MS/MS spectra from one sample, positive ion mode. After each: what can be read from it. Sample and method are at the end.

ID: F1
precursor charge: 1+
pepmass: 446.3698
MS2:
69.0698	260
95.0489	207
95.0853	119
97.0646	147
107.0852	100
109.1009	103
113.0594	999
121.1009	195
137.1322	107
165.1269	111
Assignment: Small ions: 165.1269 C11H17O+, 137.1322 C10H17+, 113.0594 C6H9O2+, 109.1009 C8H13+, 107.0852 C8H11+, 97.0646 C6H9O+, 95.0853 C7H11+, 95.0489 C6H7O+, 69.0698 C5H9+. Observed at 7.0 min.

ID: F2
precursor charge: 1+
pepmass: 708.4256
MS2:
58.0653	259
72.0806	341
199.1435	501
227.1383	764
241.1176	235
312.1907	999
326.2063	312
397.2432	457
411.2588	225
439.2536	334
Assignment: Best ion formula, uncertain: C34H58N7O9+. This spectrum alone may not be enough to confirm it. Observed at 7.0 min.
Assigned peaks: 58.0653 C3H8N+; 72.0806 C4H10N+; 199.1435 C10H19N2O2+; 227.1383 C11H19N2O3+; 241.1176 C11H17N2O4+; 312.1907 C15H26N3O4+; 326.2063 C16H28N3O4+; 439.2536 C21H35N4O6+
Possible structures for C34H57N7O9 [M+H]+ (probability): CC(C)C(NC(=O)C(NC(=O)C1CCCN1C(=O)C(N)C(C)O)C(C)C)C(=O)NC(C(=O)N1CCCC1C(=O)N1CCCC1C(=O)O)C(C)C (0.42); not listed (0.58)

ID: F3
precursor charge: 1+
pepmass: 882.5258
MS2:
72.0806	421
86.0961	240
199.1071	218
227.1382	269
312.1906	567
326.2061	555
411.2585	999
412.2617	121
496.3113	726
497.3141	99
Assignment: Small ions: 86.0961 C5H12N+, 72.0806 C4H10N+. Possible markers: 86.0961 (leucine or isoleucine immonium). Observed at 7.1 min.

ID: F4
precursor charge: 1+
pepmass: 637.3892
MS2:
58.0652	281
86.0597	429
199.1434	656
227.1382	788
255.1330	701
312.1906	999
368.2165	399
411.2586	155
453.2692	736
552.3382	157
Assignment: Best ion formula, uncertain: C31H53N6O8+. Observed at 7.1 min.
Assigned peaks: 58.0652 C3H8N+; 86.0597 C4H8NO+; 199.1434 C10H19N2O2+; 227.1382 C11H19N2O3+; 255.1330 C12H19N2O4+; 312.1906 C15H26N3O4+; 368.2165 C18H30N3O5+; 411.2586 C20H35N4O5+; 453.2692 C22H37N4O6+ loss of C9H16N2O2; 552.3382 C27H46N5O7+ loss of C4H7NO

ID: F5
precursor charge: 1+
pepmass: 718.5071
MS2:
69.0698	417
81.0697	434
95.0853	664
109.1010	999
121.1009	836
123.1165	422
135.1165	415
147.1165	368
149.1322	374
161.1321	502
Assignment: Candidate ion formulas, none certain: C38H72NO11+, score 0.71. Assuming C38H72NO11+: main product ions: 161.1321 C12H17+, 149.1322 C11H17+, 147.1165 C11H15+, 135.1165 C10H15+, 123.1165 C9H15+, 109.1010 C8H13+, 95.0853 C7H11+, 81.0697 C6H9+, 69.0698 C5H9+. Observed at 7.1 min.

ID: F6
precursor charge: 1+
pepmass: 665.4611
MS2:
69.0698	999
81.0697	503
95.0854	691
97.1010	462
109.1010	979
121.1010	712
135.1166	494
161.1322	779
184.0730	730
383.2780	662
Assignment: Candidate ion formulas, none certain: C38H65O9+, score 0.81. If right, neutral C38H64O9, [M+H]+. Assuming C38H65O9+: assigned ions: 383.2780 C22H39O5+, 161.1322 C12H17+, 135.1166 C10H15+, 109.1010 C8H13+, 97.1010 C7H13+, 95.0854 C7H11+, 81.0697 C6H9+, 69.0698 C5H9+. Observed at 7.1 min.

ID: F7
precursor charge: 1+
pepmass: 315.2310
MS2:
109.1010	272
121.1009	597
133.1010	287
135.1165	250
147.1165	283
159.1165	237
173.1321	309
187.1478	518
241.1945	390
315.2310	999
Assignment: Best ion formula, uncertain: C21H31O2+. Observed at 7.1 min.
Assigned peaks: 109.1010 C8H13+; 133.1010 C10H13+ loss of C11H18O2; 135.1165 C10H15+ loss of C11H16O2; 147.1165 C11H15+ loss of C10H16O2; 159.1165 C12H15+ loss of C9H16O2; 173.1321 C13H17+ loss of C8H14O2; 187.1478 C14H19+ loss of C7H12O2; 241.1945 C18H25+ loss of C3H6O2; 315.2310 precursor

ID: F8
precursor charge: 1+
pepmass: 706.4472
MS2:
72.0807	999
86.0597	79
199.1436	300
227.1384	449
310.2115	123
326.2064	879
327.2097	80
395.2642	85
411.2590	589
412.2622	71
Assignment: Best ion formula, uncertain: C35H60N7O8+. Observed at 7.2 min.
Assigned peaks: 72.0807 C4H10N+; 86.0597 C4H8NO+; 199.1436 C10H19N2O2+; 227.1384 C11H19N2O3+; 310.2115 C16H28N3O3+; 326.2064 C16H28N3O4+; 411.2590 C20H35N4O5+

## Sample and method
Source: Alternaria
MS platform: Q Exactive
Study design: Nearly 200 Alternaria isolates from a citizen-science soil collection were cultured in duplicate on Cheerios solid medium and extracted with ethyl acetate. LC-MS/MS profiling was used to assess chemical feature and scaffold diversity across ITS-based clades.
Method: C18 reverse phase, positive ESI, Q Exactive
Time: 3 weeks
Material: fungal culture extract
Extract: ethyl acetate
Data set: Chemical and Genetic Fungal Diversity
